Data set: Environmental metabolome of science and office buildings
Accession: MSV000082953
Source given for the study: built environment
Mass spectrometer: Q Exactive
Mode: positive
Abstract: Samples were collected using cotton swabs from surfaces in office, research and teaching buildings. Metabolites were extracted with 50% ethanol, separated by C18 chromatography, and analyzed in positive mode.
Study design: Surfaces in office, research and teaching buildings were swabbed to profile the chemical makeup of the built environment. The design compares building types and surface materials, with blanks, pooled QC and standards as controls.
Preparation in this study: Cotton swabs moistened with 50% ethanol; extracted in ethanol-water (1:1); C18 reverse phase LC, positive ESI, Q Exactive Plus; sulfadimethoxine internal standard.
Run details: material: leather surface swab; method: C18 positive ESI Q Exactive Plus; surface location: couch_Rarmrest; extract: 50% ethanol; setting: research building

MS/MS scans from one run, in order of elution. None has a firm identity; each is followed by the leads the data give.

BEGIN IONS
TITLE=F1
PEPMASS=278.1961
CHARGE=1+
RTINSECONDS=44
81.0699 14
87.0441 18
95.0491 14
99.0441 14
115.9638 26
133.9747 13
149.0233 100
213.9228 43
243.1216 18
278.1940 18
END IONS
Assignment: By mass alone: 87.0441 C4H7O2+. No confident formula. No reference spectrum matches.

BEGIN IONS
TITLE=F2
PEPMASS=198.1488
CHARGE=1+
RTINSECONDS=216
72.0444 23 C3H6NO+ (C8H14O lost)
95.0491 12 C6H7O+ (C5H13NO lost)
107.0855 14 C8H11+ (C3H9NO2 lost)
125.0025 14
140.0467 47
153.0909 15 C9H13O2+ (C2H7N lost)
155.0702 17
170.1539 26 C10H20NO+ (CO lost)
180.1382 16 C11H18NO+ (H2O lost)
198.1488 100 precursor
END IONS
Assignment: Ion formula probably C11H20NO2+. (p = 0.63)

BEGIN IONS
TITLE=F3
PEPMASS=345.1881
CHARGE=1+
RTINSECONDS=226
99.0440 2 C5H7O2+
125.0960 2 C8H13O+
127.0752 2 C7H11O2+
137.0596 2 C8H9O2+
151.0389 2 C8H7O3+ (C7H23NaO4 lost)
181.0495 2
273.1669 40 C12H26NaO5+ (C3H4O2 lost)
274.1704 3
313.1064 2
345.1880 100 precursor
END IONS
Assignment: C15H30NaO7+; most likely C15H30O7 as [M+Na]+. No structure assigned. A better scan would help confirm this. (p = 0.84).
Possible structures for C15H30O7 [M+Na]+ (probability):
- CCCCOCCOCCOCCOCCOCCC(=O)O, p=0.39
- CC(O)COC(C)COC(C)COC(C)COCCC(=O)O, p=0.07
- other, p=0.54

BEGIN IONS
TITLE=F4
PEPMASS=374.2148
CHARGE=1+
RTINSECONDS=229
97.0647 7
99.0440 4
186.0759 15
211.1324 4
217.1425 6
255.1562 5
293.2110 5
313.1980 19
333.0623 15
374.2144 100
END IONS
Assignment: By mass alone: 99.0440 C5H7O2+, 97.0647 C6H9O+. No confident formula. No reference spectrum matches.

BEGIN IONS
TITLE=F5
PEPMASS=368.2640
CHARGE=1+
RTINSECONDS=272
59.0494 15 C3H7O+
95.0855 3
99.0440 4
101.0597 100 C5H9O2+
102.0629 3
117.0909 7 C6H13O2+
337.1066 7
351.2404 4
END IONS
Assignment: C17H38NO7+; most likely C17H34O7 as [M+NH4]+. No structure assigned. (p = 0.78)

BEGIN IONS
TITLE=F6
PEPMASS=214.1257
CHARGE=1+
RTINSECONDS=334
57.0701 25 C4H9+ (C7H11NOS lost)
71.0855 26 C5H11+ (C6H9NOS lost)
81.0698 13 C6H9+ (C5H11NOS lost)
83.0854 16 C6H11+ (C5H9NOS lost)
88.0756 11 C4H10NO+ (C7H10S lost)
95.0855 24 C7H11+ (C4H9NOS lost)
97.1011 19 C7H13+ (C4H7NOS lost)
102.0007 100 C3H4NOS+ (C8H16 lost)
125.0959 14 C8H13O+ (C3H7NS lost)
214.1260 75 precursor
END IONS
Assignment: Tentatively Octhilinone, CCCCCCCCn1sccc1=O (C11H19NOS, [M+H]+). The call may need more than this one scan. (p = 0.66).
Possible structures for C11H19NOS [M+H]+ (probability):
- Octhilinone, CCCCCCCCn1sccc1=O, p=0.66
- other, p=0.34

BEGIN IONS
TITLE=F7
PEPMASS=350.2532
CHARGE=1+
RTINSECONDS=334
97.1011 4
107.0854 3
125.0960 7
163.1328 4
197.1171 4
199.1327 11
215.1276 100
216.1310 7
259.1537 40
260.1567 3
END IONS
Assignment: Ion formula C17H36NO6+; adduct and structure open. Much of the strong signal is not assigned to this ion.

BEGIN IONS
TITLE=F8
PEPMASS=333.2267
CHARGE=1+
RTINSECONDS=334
97.1012 9 C7H13+
107.0855 4 C8H11+
125.0960 11 C8H13O+
197.1170 6
199.1327 13 C11H19O3+ (C6H14O3 lost)
215.1276 100 C11H19O4+ (C6H14O2 lost)
216.1310 8
259.1537 31 C13H23O5+ (C4H10O lost)
270.2789 15
271.2819 4
END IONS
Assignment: C17H33O6+; most likely C17H32O6 as [M+H]+. No structure assigned. (p = 0.70)
